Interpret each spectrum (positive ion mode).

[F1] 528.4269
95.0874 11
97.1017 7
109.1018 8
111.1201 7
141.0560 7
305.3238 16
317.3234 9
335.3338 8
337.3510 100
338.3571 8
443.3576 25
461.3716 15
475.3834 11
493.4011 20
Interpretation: Small ions: 109.1018 C8H13+, 97.1017 C7H13+. RT = 16.1 min

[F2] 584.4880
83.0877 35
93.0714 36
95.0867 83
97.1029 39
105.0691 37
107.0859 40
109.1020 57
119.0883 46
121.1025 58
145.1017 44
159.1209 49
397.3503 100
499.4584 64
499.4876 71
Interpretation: Small ions: 109.1020 C8H13+, 107.0859 C8H11+, 95.0867 C7H11+, 93.0714 C7H9+. RT = 16.2 min

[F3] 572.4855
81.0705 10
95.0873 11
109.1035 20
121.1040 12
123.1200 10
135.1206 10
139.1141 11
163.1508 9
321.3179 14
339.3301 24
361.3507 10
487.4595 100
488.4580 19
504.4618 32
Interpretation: Small ions: 81.0705 C6H9+. RT = 16.2 min

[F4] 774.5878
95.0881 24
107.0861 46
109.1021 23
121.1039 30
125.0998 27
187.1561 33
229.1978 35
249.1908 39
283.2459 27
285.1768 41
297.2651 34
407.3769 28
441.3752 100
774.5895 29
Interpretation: Small ions: 109.1021 C8H13+, 107.0861 C8H11+. RT = 16.3 min

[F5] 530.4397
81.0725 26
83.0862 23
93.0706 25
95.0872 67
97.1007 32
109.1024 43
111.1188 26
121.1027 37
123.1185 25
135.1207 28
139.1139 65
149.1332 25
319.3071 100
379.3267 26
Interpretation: Small ions: 109.1024 C8H13+, 97.1007 C7H13+, 95.0872 C7H11+, 93.0706 C7H9+, 83.0862 C6H11+. RT = 16.3 min

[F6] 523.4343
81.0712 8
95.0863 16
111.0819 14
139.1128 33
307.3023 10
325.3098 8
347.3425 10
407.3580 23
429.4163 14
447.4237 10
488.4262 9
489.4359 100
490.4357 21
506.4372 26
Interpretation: Small ions: 111.0819 C7H11O+, 95.0863 C7H11+, 81.0712 C6H9+. RT = 16.4 min

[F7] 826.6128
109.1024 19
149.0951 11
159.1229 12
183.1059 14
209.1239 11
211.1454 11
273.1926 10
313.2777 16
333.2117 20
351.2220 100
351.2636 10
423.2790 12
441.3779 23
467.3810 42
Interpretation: Small ions: 109.1024 C8H13+. RT = 16.4 min

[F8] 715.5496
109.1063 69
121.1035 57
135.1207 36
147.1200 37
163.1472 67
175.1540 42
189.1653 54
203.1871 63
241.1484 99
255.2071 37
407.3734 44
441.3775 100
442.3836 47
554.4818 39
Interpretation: Tentative composition C39H75N2O9+. Another ion of the same compound would help confirm this. RT = 16.4 min.
Fragment ions: 189.1653 = C14H21+; 255.2071 = C14H27N2O2+; 554.4818 = C33H64NO5+

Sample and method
Source given for the study: eudicotyledons
Mass spectrometer: Maxis II q-TOF
Preparation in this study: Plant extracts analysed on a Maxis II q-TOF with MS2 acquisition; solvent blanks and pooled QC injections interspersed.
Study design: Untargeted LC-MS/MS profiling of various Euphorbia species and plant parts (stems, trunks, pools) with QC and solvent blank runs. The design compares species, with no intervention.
Title: Various plant parts
Keywords: Euphorbia, LC-MS
